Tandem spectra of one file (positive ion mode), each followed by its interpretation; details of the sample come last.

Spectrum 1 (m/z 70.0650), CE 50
43.054:1[C3H7+ loss of HCN] 68.049:1 70.065:100[precursor]
-> The ion is C4H8N+. Retention 19.0 min.

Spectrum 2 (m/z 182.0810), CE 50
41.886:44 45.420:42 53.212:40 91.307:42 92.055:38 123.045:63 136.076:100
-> Likely formula C9H11NO3 ([M+H]+, ion C9H12NO3+). Some main peaks are unassigned, so the spectrum may be mixed. Retention 19.1 min.

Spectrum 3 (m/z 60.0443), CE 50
42.034:4[C2H4N+ loss of H2O] 43.018:46[C2H3O+ loss of NH3] 60.044:100[precursor]
-> The ion is C2H6NO+. Retention 19.0 min.
Possible structures for C2H5NO [M+H]+ (probability): 0.06 N-Methylformamide, CNC=O; 0.05 Aminoacetaldehyde, NCC=O; 0.04 Acetamide, CC(N)=O; 0.85 other

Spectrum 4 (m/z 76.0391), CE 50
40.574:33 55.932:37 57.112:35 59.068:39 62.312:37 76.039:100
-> Best ion formula, uncertain: C2H6NO2+. A better scan would help confirm this. Retention 19.0 min.

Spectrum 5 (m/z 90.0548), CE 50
44.049:100[C2H6N+ loss of CH2O2] 90.055:4[precursor]
-> Likely formula C3H7NO2 ([M+H]+, ion C3H8NO2+). A better scan would help confirm this. Retention 19.0 min.
Possible structures for C3H7NO2 [M+H]+ (probability): 0.33 Sarcosine, CNCC(=O)O; 0.67 other

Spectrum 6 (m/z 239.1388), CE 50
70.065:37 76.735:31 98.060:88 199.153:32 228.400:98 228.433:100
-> The ion is C12H19N2O3+. A better scan would help confirm this. Some main peaks are unassigned, so the spectrum may be mixed. Retention 19.0 min.

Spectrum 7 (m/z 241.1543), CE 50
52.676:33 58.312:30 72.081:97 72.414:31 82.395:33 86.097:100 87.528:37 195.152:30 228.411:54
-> The ion is C12H21N2O3+. Retention 19.0 min.

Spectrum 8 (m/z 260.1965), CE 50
80.061:14 84.081:100[C5H10N+ loss of C7H16N2O3] 86.096:26[C5H12N+ loss of C7H14N2O3] 154.855:15 235.755:14 236.065:15
-> Tentatively H-Lys-Leu-OH, CC(C)CC(NC(=O)C(N)CCCCN)C(=O)O or a related isomer (C12H25N3O3, [M+H]+). Likely class: Carboxylic acids and derivatives. Retention 19.0 min.
Possible structures for C12H25N3O3 [M+H]+ (probability): 0.14 H-Lys-Leu-OH, CC(C)CC(NC(=O)C(N)CCCCN)C(=O)O; 0.86 other

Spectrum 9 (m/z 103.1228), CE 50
71.336:11 77.038:14 86.096:100[C5H12N+ loss of NH3] 93.739:12
-> Likely Cadaverine, NCCCCCN (C5H14N2, [M+H]+). Retention 19.0 min.
Possible structures for C5H14N2 [M+H]+ (probability): 0.86 Cadaverine, NCCCCCN; 0.14 other

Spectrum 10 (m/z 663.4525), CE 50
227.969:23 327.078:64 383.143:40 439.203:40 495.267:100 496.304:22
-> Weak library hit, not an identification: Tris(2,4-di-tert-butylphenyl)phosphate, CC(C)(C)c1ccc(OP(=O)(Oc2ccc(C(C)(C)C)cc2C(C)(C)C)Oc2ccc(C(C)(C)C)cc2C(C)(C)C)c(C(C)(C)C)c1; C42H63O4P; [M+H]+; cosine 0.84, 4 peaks. Formula: undetermined. Retention 19.1 min.

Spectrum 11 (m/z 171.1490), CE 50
46.065:100[C2H8N+ loss of C7H11NO] 72.045:86[C3H6NO+ loss of C6H13N] 95.684:45 106.388:42
-> Likely formula C9H18N2O ([M+H]+, ion C9H19N2O+). Likely class: Organic carbonic acids and derivatives. A better scan would help confirm this. Retention 19.0 min.
Possible structures for C9H18N2O [M+H]+ (probability): 0.35 3-Cyclohexyl-1,1-dimethylurea, CN(C)C(=O)NC1CCCCC1; 0.65 other

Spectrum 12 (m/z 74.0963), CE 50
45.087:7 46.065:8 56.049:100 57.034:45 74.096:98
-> Best ion formula, uncertain: C4H12N+. The spectrum may be mixed. Retention 19.0 min.

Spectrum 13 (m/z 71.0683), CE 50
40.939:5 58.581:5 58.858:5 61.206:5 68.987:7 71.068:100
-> The ion is C4H8N+. What was isolated is the M+1 isotope of that ion. Retention 19.0 min.

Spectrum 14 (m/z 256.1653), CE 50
62.011:51 72.081:61[C4H10N+ loss of C8H12N2O3] 84.081:88[C5H10N+ loss of C7H12N2O3] 112.075:49[C6H10NO+ loss of C6H12N2O2] 158.028:48 167.149:50 169.134:40[C9H17N2O+ loss of C3H5NO2] 180.162:41 197.129:54[C10H17N2O2+ loss of C2H5NO] 211.144:100[C11H19N2O2+ loss of CH3NO]
-> Best ion formula, uncertain: C12H22N3O3+. Retention 19.0 min.

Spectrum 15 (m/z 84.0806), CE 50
46.555:4 47.140:4 56.049:35[C3H6N+ loss of C2H4] 84.081:100[precursor]
-> The ion is C5H10N+. A better scan would help confirm this. Retention 19.0 min.
Possible structures for C5H9N [M+H]+ (probability): 0.09 Pentanenitrile, CCCCC#N; 0.05 2-Methylbutyronitrile, CCC(C)C#N; 0.86 other

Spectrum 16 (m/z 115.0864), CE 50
43.479:3 46.155:4 49.208:3 50.917:4 59.351:3 70.065:100[C4H8N+ loss of CH3NO] 74.261:4 115.087:8[precursor]
-> Likely formula C5H10N2O ([M+H]+, ion C5H11N2O+). A better scan would help confirm this. Retention 19.0 min.
Possible structures for C5H10N2O [M+H]+ (probability): 0.29 prolinamide, NC(=O)C1CCCN1; 0.71 other

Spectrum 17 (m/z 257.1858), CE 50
70.065:38[C4H8N+ loss of C9H17NO3] 84.081:9[C5H10N+ loss of C8H15NO3] 98.060:69[C5H8NO+ loss of C8H17NO2] 98.096:100[C6H12N+ loss of C7H13NO3] 105.914:8 108.019:8 126.054:14[C6H8NO2+ loss of C7H17NO] 238.119:8
-> Best ion formula, uncertain: C13H25N2O3+. The spectrum may be mixed. Retention 19.0 min.

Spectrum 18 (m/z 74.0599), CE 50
46.065:10[C2H8N+ loss of CO] 56.049:100[C3H6N+ loss of H2O] 57.033:36[C3H5O+ loss of NH3] 67.509:8 69.793:7 74.060:97[precursor]
-> Likely formula C3H7NO ([M+H]+, ion C3H8NO+). Retention 19.0 min.
Possible structures for C3H7NO [M+H]+ (probability): 0.39 Aminoacetone, CC(=O)CN; 0.09 Propanamide, CCC(N)=O; 0.03 2-aminoprop-2-en-1-ol, C=C(N)CO; 0.49 other

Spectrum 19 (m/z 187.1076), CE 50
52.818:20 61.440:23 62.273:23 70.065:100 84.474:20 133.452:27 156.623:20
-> The ion is C8H15N2O3+. A better scan would help confirm this. Some main peaks are unassigned, so the spectrum may be mixed. Retention 19.1 min.

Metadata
Organism or sample type: Escherichia coli
Acquired on: Thermo Orbitrap Exploris 240
Treatment: untreated growth control
Material: culture supernatant
Time: 4 h
Strain: clinical isolate
Title: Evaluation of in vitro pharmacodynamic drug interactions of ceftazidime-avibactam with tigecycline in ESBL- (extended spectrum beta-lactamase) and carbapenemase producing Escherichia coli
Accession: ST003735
